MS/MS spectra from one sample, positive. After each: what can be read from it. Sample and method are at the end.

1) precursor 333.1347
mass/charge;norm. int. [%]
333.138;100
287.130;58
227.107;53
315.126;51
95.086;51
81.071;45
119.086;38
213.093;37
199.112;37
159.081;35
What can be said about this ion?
Best ion formula, uncertain: C18H21O6+. Retention 5.6 min.
Annotated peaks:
- 333.138 C18H21O6+ precursor
- 315.126 C18H19O5+ (H2O lost)
- 287.130 C17H19O4+ (CH2O2 lost)
- 227.107 C15H15O2+ (C3H6O4 lost)
- 213.093 C14H13O2+ (C4H8O4 lost)
- 199.112 C14H15O+ (C4H6O5 lost)
- 159.081 C11H11O+ (C7H10O5 lost)
- 119.086 C9H11+
- 95.086 C7H11+
- 81.071 C6H9+

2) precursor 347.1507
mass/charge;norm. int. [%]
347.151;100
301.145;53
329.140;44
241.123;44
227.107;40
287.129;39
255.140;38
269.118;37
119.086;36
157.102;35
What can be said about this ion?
Ion C19H23O6+, likely [M+H]+ of C19H22O6; structure open. Retention 6.4 min.
Annotated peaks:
- 347.151 C19H23O6+ precursor
- 329.140 C19H21O5+ (H2O lost)
- 301.145 C18H21O4+ (CH2O2 lost)
- 287.129 C17H19O4+ (C2H4O2 lost)
- 269.118 C17H17O3+ (C2H6O3 lost)
- 255.140 C17H19O2+ (C2H4O4 lost)
- 241.123 C16H17O2+ (C3H6O4 lost)
- 227.107 C15H15O2+ (C4H8O4 lost)
- 157.102 C12H13+ (C7H10O6 lost)
- 119.086 C9H11+

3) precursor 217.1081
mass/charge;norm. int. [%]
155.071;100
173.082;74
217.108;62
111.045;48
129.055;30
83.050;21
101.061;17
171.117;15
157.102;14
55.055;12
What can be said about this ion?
Tentatively Lactone G (AA-DEG), O=C1CCCCC(=O)OCCOCCO1 or a related isomer (C10H16O5, [M+H]+). Retention 6.2 min.
Annotated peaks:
- 217.108 C10H17O5+ precursor
- 173.082 C8H13O4+ (C2H4O lost)
- 155.071 C8H11O3+ (C2H6O2 lost)
- 129.055 C6H9O3+ (C4H8O2 lost)
- 111.045 C6H7O2+ (C4H10O3 lost)
- 101.061 C5H9O2+ (C5H8O3 lost)
- 83.050 C5H7O+ (C5H10O4 lost)
- 55.055 C4H7+ (C6H10O5 lost)
Possible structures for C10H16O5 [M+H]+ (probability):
- 35% Lactone G (AA-DEG), O=C1CCCCC(=O)OCCOCCO1
- 65% none of these

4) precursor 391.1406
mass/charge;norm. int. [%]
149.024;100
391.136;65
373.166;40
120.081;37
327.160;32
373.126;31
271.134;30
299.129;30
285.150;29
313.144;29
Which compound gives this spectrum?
No annotation. Retention 5.9 min.

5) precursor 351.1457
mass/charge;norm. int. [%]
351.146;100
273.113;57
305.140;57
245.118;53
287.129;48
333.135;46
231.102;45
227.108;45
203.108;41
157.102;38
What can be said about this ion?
Likely calcium adduct ion: CaC18H28O2Cl+. Retention 6.1 min.

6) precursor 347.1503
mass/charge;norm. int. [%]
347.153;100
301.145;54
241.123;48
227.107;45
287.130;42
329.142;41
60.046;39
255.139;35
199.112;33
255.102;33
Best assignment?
Ion C19H23O6+, likely [M+H]+ of C19H22O6; structure open. Retention 5.8 min.
Annotated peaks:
- 347.153 C19H23O6+ precursor
- 329.142 C19H21O5+ (H2O lost)
- 301.145 C18H21O4+ (CH2O2 lost)
- 287.130 C17H19O4+ (C2H4O2 lost)
- 255.139 C17H19O2+ (C2H4O4 lost)
- 255.102 C16H15O3+ (C3H8O3 lost)
- 241.123 C16H17O2+ (C3H6O4 lost)
- 227.107 C15H15O2+ (C4H8O4 lost)
- 199.112 C14H15O+ (C5H8O5 lost)

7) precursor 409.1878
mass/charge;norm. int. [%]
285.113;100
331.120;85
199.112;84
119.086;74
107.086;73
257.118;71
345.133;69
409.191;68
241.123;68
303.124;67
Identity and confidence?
Ion C21H29O8+, likely [M+H]+ of C21H28O8; structure open. This scan alone may not settle the call. Retention 6.2 min.
Annotated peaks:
- 409.191 C21H29O8+ precursor
- 345.133 C19H21O6+ (C2H8O2 lost)
- 331.120 C18H19O6+ (C3H10O2 lost)
- 303.124 C17H19O5+ (C4H10O3 lost)
- 257.118 C16H17O3+ (C5H12O5 lost)
- 241.123 C16H17O2+ (C5H12O6 lost)
- 199.112 C14H15O+
- 119.086 C9H11+
- 107.086 C8H11+

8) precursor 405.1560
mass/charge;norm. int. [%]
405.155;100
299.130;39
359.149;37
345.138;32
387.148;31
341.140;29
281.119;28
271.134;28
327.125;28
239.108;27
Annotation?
Best ion formula, uncertain: C21H25O8+. Retention 5.8 min.
Annotated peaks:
- 405.155 C21H25O8+ precursor
- 387.148 C21H23O7+ (H2O lost)
- 359.149 C20H23O6+ (CH2O2 lost)
- 345.138 C19H21O6+ (C2H4O2 lost)
- 341.140 C20H21O5+ (CH2O2 + H2O lost)
- 327.125 C19H19O5+ (C2H6O3 lost)
- 299.130 C18H19O4+ (C3H6O4 lost)
- 281.119 C18H17O3+ (C3H8O5 lost)
- 271.134 C17H19O3+ (C4H6O5 lost)
- 239.108 C16H15O2+ (C5H10O6 lost)

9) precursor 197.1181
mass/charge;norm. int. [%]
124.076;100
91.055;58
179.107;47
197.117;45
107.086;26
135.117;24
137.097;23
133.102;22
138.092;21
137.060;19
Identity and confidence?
The ion is C11H17O3+. Retention 5.5 min.
Annotated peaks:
- 197.117 C11H17O3+ precursor
- 179.107 C11H15O2+ (H2O lost)
- 137.060 C8H9O2+ (C3H8O lost)
- 135.117 C10H15+ (CH2O3 lost)
- 107.086 C8H11+ (C3H6O3 lost)
- 91.055 C7H7+ (C4H10O3 lost)

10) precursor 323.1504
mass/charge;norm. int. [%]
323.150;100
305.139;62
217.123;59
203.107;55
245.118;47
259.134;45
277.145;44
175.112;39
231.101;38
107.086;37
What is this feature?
Ion C17H23O6+, likely [M+H]+ of C17H22O6; structure open. Retention 6.3 min.
Annotated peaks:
- 323.150 C17H23O6+ precursor
- 305.139 C17H21O5+ (H2O lost)
- 277.145 C16H21O4+ (CH2O2 lost)
- 259.134 C16H19O3+ (CH2O2 + H2O lost)
- 245.118 C15H17O3+ (C2H6O3 lost)
- 231.101 C14H15O3+ (C3H8O3 lost)
- 217.123 C14H17O2+ (C3H6O4 lost)
- 203.107 C13H15O2+ (C4H8O4 lost)
- 175.112 C12H15O+ (C5H8O5 lost)
- 107.086 C8H11+

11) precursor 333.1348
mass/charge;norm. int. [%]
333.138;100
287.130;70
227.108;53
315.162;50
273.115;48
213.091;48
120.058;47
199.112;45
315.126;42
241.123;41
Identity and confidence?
Ion C18H21O6+, likely [M+H]+ of C18H20O6; structure open. Retention 5.7 min.
Annotated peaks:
- 333.138 C18H21O6+ precursor
- 315.126 C18H19O5+ (H2O lost)
- 287.130 C17H19O4+ (CH2O2 lost)
- 273.115 C16H17O4+ (C2H4O2 lost)
- 241.123 C16H17O2+ (C2H4O4 lost)
- 227.108 C15H15O2+ (C3H6O4 lost)
- 213.091 C14H13O2+ (C4H8O4 lost)
- 199.112 C14H15O+ (C4H6O5 lost)

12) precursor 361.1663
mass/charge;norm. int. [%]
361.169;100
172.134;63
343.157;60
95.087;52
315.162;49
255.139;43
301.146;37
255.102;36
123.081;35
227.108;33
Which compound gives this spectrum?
Ion C20H25O6+, likely [M+H]+ of C20H24O6; structure open. Retention 6.4 min.
Annotated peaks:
- 361.169 C20H25O6+ precursor
- 343.157 C20H23O5+ (H2O lost)
- 315.162 C19H23O4+ (CH2O2 lost)
- 301.146 C18H21O4+ (C2H4O2 lost)
- 255.139 C17H19O2+ (C3H6O4 lost)
- 255.102 C16H15O3+ (C4H10O3 lost)
- 227.108 C15H15O2+ (C5H10O4 lost)
- 95.087 C7H11+

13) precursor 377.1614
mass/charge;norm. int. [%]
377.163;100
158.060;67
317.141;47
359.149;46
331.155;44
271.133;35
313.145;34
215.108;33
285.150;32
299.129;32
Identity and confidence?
Ion C20H25O7+, likely [M+H]+ of C20H24O7; structure open. Retention 6.1 min.
Annotated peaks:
- 377.163 C20H25O7+ precursor
- 359.149 C20H23O6+ (H2O lost)
- 331.155 C19H23O5+ (CH2O2 lost)
- 317.141 C18H21O5+ (C2H4O2 lost)
- 313.145 C19H21O4+ (CH2O2 + H2O lost)
- 299.129 C18H19O4+ (C2H6O3 lost)
- 285.150 C18H21O3+ (C2H4O4 lost)
- 271.133 C17H19O3+ (C3H6O4 lost)
- 215.108 C14H15O2+ (C6H10O5 lost)

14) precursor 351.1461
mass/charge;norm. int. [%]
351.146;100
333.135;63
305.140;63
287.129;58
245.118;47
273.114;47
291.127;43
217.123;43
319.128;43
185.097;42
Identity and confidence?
Ion C18H23O7+, likely [M+H]+ of C18H22O7; structure open. Retention 5.7 min.
Annotated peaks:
- 351.146 C18H23O7+ precursor
- 333.135 C18H21O6+ (H2O lost)
- 305.140 C17H21O5+ (CH2O2 lost)
- 291.127 C16H19O5+ (C2H4O2 lost)
- 287.129 C17H19O4+ (CH2O2 + H2O lost)
- 273.114 C16H17O4+ (C2H6O3 lost)
- 245.118 C15H17O3+ (C3H6O4 lost)
- 217.123 C14H17O2+ (C4H6O5 lost)
- 185.097 C13H13O+ (C5H10O6 lost)

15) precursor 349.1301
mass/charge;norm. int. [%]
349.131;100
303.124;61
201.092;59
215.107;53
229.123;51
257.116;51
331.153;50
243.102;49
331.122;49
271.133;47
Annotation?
Ion C18H21O7+, likely [M+H]+ of C18H20O7; structure open. Retention 5.6 min.
Annotated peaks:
- 349.131 C18H21O7+ precursor
- 331.122 C18H19O6+ (H2O lost)
- 303.124 C17H19O5+ (CH2O2 lost)
- 271.133 C17H19O3+ (CH2O4 lost)
- 257.116 C16H17O3+ (C2H4O4 lost)
- 243.102 C15H15O3+ (C3H6O4 lost)
- 229.123 C15H17O2+ (C3H4O5 lost)
- 215.107 C14H15O2+ (C4H6O5 lost)
- 201.092 C13H13O2+ (C5H8O5 lost)

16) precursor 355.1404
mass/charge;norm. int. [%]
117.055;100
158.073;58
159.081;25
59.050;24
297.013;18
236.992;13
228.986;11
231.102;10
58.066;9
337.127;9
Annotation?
Best ion formula, uncertain: C17H23O8+. Another ion of the same compound would help confirm this. Retention 5.5 min.
Annotated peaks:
- 337.127 C17H21O7+ (H2O lost)
- 231.102 C14H15O3+ (C3H8O5 lost)
- 159.081 C11H11O+ (C6H12O7 lost)
- 117.055 C5H9O3+
- 59.050 C3H7O+

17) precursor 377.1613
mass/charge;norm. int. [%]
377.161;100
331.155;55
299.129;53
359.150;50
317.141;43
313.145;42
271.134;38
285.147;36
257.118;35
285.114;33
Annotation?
Ion C20H25O7+, likely [M+H]+ of C20H24O7; structure open. Retention 6.4 min.
Annotated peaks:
- 377.161 C20H25O7+ precursor
- 359.150 C20H23O6+ (H2O lost)
- 331.155 C19H23O5+ (CH2O2 lost)
- 317.141 C18H21O5+ (C2H4O2 lost)
- 313.145 C19H21O4+ (CH2O2 + H2O lost)
- 299.129 C18H19O4+ (C2H6O3 lost)
- 285.147 C18H21O3+ (C2H4O4 lost)
- 285.114 C17H17O4+ (C3H8O3 lost)
- 271.134 C17H19O3+ (C3H6O4 lost)
- 257.118 C16H17O3+ (C4H8O4 lost)

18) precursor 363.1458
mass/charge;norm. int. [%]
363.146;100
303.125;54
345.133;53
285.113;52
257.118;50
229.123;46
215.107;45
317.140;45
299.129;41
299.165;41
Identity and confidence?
Ion C19H23O7+, likely [M+H]+ of C19H22O7; structure open. Retention 6.2 min.
Annotated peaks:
- 363.146 C19H23O7+ precursor
- 345.133 C19H21O6+ (H2O lost)
- 317.140 C18H21O5+ (CH2O2 lost)
- 303.125 C17H19O5+ (C2H4O2 lost)
- 299.129 C18H19O4+ (CH2O2 + H2O lost)
- 285.113 C17H17O4+ (C2H6O3 lost)
- 257.118 C16H17O3+ (C3H6O4 lost)
- 229.123 C15H17O2+ (C4H6O5 lost)
- 215.107 C14H15O2+ (C5H8O5 lost)

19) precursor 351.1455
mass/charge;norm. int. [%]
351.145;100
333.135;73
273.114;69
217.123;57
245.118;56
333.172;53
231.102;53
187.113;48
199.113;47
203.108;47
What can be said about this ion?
Ion C18H23O7+, likely [M+H]+ of C18H22O7; structure open. Retention 6.5 min.
Annotated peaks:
- 351.145 C18H23O7+ precursor
- 333.135 C18H21O6+ (H2O lost)
- 273.114 C16H17O4+ (C2H6O3 lost)
- 245.118 C15H17O3+ (C3H6O4 lost)
- 231.102 C14H15O3+ (C4H8O4 lost)
- 217.123 C14H17O2+ (C4H6O5 lost)
- 203.108 C13H15O2+ (C5H8O5 lost)
- 199.113 C14H15O+ (C4H8O6 lost)
- 187.113 C13H15O+ (C5H8O6 lost)

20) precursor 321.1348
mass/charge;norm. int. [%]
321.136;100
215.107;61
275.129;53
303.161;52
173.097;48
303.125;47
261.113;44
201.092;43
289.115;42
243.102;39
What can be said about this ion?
Ion C17H21O6+, likely [M+H]+ of C17H20O6; structure open. Retention 6.3 min.
Annotated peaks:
- 321.136 C17H21O6+ precursor
- 303.125 C17H19O5+ (H2O lost)
- 275.129 C16H19O4+ (CH2O2 lost)
- 261.113 C15H17O4+ (C2H4O2 lost)
- 243.102 C15H15O3+ (C2H6O3 lost)
- 215.107 C14H15O2+ (C3H6O4 lost)
- 201.092 C13H13O2+ (C4H8O4 lost)
- 173.097 C12H13O+ (C5H8O5 lost)

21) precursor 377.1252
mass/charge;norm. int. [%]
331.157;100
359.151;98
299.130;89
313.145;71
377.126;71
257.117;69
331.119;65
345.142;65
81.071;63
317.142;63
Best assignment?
Best ion formula, uncertain: C19H21O8+. Retention 5.5 min.
Annotated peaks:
- 377.126 C19H21O8+ precursor
- 331.119 C18H19O6+ (CH2O2 lost)
- 299.130 C18H19O4+ (CH2O4 lost)
- 257.117 C16H17O3+ (C3H4O5 lost)
- 81.071 C6H9+

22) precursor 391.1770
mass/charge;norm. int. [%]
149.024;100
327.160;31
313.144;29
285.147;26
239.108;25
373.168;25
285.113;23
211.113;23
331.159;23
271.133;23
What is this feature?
Losses from the precursor: H2O to 373.168, C2H4O2 to 331.159, CH2O2 + H2O to 327.160, C6H12O6 to 211.113. Ranked ion formulas (unconfirmed): C21H27O7+ (100% of fragment height); C22H23N4O3+ (100% of fragment height). If right, neutral C21H26O7, [M+H]+. Under C21H27O7+: peaks explained: 373.168 C21H25O6+, 331.159 C19H23O5+, 327.160 C20H23O4+, 313.144 C19H21O4+, 285.147 C18H21O3+, 285.113 C17H17O4+, 271.133 C17H19O3+, 239.108 C16H15O2+, 211.113 C15H15O+, 149.024 C8H5O3+. Retention 6.4 min.

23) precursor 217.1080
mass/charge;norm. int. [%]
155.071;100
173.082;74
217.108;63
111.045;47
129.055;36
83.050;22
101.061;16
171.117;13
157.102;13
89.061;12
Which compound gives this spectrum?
Tentatively Lactone G (AA-DEG), O=C1CCCCC(=O)OCCOCCO1 or a related isomer (C10H16O5, [M+H]+). Retention 6.0 min.
Annotated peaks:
- 217.108 C10H17O5+ precursor
- 173.082 C8H13O4+ (C2H4O lost)
- 155.071 C8H11O3+ (C2H6O2 lost)
- 129.055 C6H9O3+ (C4H8O2 lost)
- 111.045 C6H7O2+ (C4H10O3 lost)
- 101.061 C5H9O2+ (C5H8O3 lost)
- 89.061 C4H9O2+ (C6H8O3 lost)
- 83.050 C5H7O+ (C5H10O4 lost)
Possible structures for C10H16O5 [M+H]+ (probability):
- 35% Lactone G (AA-DEG), O=C1CCCCC(=O)OCCOCCO1
- 65% none of these

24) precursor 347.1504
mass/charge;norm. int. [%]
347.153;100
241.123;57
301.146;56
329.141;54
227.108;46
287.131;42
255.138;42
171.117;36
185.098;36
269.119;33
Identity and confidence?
Ion C19H23O6+, likely [M+H]+ of C19H22O6; structure open. Retention 6.0 min.
Annotated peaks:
- 347.153 C19H23O6+ precursor
- 329.141 C19H21O5+ (H2O lost)
- 301.146 C18H21O4+ (CH2O2 lost)
- 287.131 C17H19O4+ (C2H4O2 lost)
- 269.119 C17H17O3+ (C2H6O3 lost)
- 255.138 C17H19O2+ (C2H4O4 lost)
- 241.123 C16H17O2+ (C3H6O4 lost)
- 227.108 C15H15O2+ (C4H8O4 lost)
- 185.098 C13H13O+ (C6H10O5 lost)
- 171.117 C13H15+ (C6H8O6 lost)

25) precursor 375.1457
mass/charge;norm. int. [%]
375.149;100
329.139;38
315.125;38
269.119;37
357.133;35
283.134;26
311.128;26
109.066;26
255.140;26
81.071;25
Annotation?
Ion C20H23O7+, likely [M+H]+ of C20H22O7; structure open. Retention 5.8 min.
Annotated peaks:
- 375.149 C20H23O7+ precursor
- 357.133 C20H21O6+ (H2O lost)
- 329.139 C19H21O5+ (CH2O2 lost)
- 315.125 C18H19O5+ (C2H4O2 lost)
- 311.128 C19H19O4+ (CH2O2 + H2O lost)
- 283.134 C18H19O3+ (C2H4O4 lost)
- 269.119 C17H17O3+ (C3H6O4 lost)
- 255.140 C17H19O2+ (C3H4O5 lost)
- 109.066 C7H9O+
- 81.071 C6H9+

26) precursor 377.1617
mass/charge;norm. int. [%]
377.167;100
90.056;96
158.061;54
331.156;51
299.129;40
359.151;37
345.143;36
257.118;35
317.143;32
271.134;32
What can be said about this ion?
Losses from the precursor: H2O to 359.151, CH2O2 to 331.156, C2H4O2 to 317.143. Fragments with one fitting formula: 90.056 C3H8NO2+. Ranked ion formulas (unconfirmed): C21H21N4O3+ (95% of fragment height); C20H26ClN2O3+ (95% of fragment height). Retention 5.9 min.

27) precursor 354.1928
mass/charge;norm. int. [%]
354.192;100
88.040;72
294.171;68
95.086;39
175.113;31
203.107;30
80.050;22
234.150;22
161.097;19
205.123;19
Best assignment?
Ion C18H28NO6+, likely [M+H]+ of C18H27NO6; structure open. Retention 5.9 min.
Annotated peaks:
- 354.192 C18H28NO6+ precursor
- 294.171 C16H24NO4+ (C2H4O2 lost)
- 234.150 C14H20NO2+ (C4H8O4 lost)
- 205.123 C13H17O2+ (C5H11NO4 lost)
- 203.107 C13H15O2+ (C5H13NO4 lost)
- 175.113 C12H15O+ (C6H13NO5 lost)
- 161.097 C11H13O+ (C7H15NO5 lost)
- 95.086 C7H11+
- 88.040 C3H6NO2+
- 80.050 C5H6N+

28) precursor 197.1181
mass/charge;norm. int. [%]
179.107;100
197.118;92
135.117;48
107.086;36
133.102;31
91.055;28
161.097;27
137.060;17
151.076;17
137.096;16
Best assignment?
[M+H]+ of C11H16O3, probably Loliolide, CC1(C)CC(O)CC2(C)OC(=O)C=C12. Likely class: Benzofurans. Retention 6.1 min.
Annotated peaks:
- 197.118 C11H17O3+ precursor
- 179.107 C11H15O2+ (H2O lost)
- 161.097 C11H13O+ (2 H2O lost)
- 151.076 C9H11O2+ (C2H6O lost)
- 137.060 C8H9O2+ (C3H8O lost)
- 135.117 C10H15+ (CH2O3 lost)
- 107.086 C8H11+ (C3H6O3 lost)
- 91.055 C7H7+ (C4H10O3 lost)
Possible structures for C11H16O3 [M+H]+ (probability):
- 83% Loliolide, CC1(C)CC(O)CC2(C)OC(=O)C=C12
- 17% none of these

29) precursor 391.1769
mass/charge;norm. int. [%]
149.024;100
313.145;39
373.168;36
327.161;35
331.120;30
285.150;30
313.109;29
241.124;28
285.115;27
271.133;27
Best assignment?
Losses from the precursor: H2O to 373.168, CH2O2 + H2O to 327.161. Ranked ion formulas (unconfirmed): C21H27O7+ (100% of fragment height); C22H23N4O3+ (100% of fragment height). If right, neutral C21H26O7, [M+H]+. Under C21H27O7+: assigned ions: 373.168 C21H25O6+, 331.120 C18H19O6+, 327.161 C20H23O4+, 313.145 C19H21O4+, 313.109 C18H17O5+, 285.150 C18H21O3+, 285.115 C17H17O4+, 271.133 C17H19O3+, 241.124 C16H17O2+, 149.024 C8H5O3+. Retention 6.2 min.

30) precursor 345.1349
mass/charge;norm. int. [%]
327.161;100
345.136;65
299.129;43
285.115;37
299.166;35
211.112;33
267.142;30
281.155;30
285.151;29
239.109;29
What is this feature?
Best ion formula, uncertain: C19H21O6+. Retention 6.2 min.
Annotated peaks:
- 345.136 C19H21O6+ precursor
- 299.129 C18H19O4+ (CH2O2 lost)
- 285.115 C17H17O4+ (C2H4O2 lost)
- 267.142 C18H19O2+ (CH2O4 lost)
- 239.109 C16H15O2+ (C3H6O4 lost)
- 211.112 C15H15O+ (C4H6O5 lost)

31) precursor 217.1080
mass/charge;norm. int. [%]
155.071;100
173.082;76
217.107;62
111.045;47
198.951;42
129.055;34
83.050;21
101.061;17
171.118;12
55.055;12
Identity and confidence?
Tentatively Lactone G (AA-DEG), O=C1CCCCC(=O)OCCOCCO1 (C10H16O5, [M+H]+). Retention 5.6 min.
Annotated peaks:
- 217.107 C10H17O5+ precursor
- 173.082 C8H13O4+ (C2H4O lost)
- 155.071 C8H11O3+ (C2H6O2 lost)
- 129.055 C6H9O3+ (C4H8O2 lost)
- 111.045 C6H7O2+ (C4H10O3 lost)
- 101.061 C5H9O2+ (C5H8O3 lost)
- 83.050 C5H7O+ (C5H10O4 lost)
- 55.055 C4H7+ (C6H10O5 lost)
Possible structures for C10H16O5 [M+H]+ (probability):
- 50% Lactone G (AA-DEG), O=C1CCCCC(=O)OCCOCCO1
- 50% none of these

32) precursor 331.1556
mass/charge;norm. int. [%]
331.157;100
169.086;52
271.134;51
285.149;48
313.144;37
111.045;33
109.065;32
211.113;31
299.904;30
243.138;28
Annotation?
Ion C19H23O5+, likely [M+H]+ of C19H22O5; structure open. Retention 6.5 min.
Annotated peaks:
- 331.157 C19H23O5+ precursor
- 313.144 C19H21O4+ (H2O lost)
- 285.149 C18H21O3+ (CH2O2 lost)
- 271.134 C17H19O3+ (C2H4O2 lost)
- 243.138 C16H19O2+ (C3H4O3 lost)
- 211.113 C15H15O+ (C4H8O4 lost)
- 169.086 C9H13O3+ (C10H10O2 lost)
- 111.045 C6H7O2+
- 109.065 C7H9O+

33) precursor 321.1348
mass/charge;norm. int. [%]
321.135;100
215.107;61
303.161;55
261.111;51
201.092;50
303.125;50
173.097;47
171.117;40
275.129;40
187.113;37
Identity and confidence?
Ion C17H21O6+, likely [M+H]+ of C17H20O6; structure open. Retention 6.5 min.
Annotated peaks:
- 321.135 C17H21O6+ precursor
- 303.125 C17H19O5+ (H2O lost)
- 275.129 C16H19O4+ (CH2O2 lost)
- 261.111 C15H17O4+ (C2H4O2 lost)
- 215.107 C14H15O2+ (C3H6O4 lost)
- 201.092 C13H13O2+ (C4H8O4 lost)
- 187.113 C13H15O+ (C4H6O5 lost)
- 173.097 C12H13O+ (C5H8O5 lost)
- 171.117 C13H15+ (C4H6O6 lost)

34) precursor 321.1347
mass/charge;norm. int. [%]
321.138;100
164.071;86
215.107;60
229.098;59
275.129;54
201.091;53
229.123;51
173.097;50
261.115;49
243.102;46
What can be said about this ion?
Ion C17H21O6+, likely [M+H]+ of C17H20O6; structure open. Retention 5.8 min.
Annotated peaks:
- 321.138 C17H21O6+ precursor
- 275.129 C16H19O4+ (CH2O2 lost)
- 261.115 C15H17O4+ (C2H4O2 lost)
- 243.102 C15H15O3+ (C2H6O3 lost)
- 229.123 C15H17O2+ (C2H4O4 lost)
- 215.107 C14H15O2+ (C3H6O4 lost)
- 201.091 C13H13O2+ (C4H8O4 lost)
- 173.097 C12H13O+ (C5H8O5 lost)

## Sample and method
Listed for the study as a whole: Synechococcus, environmental samples
Acquired on: Q Exactive
Method: Pos mode, MS2
Project: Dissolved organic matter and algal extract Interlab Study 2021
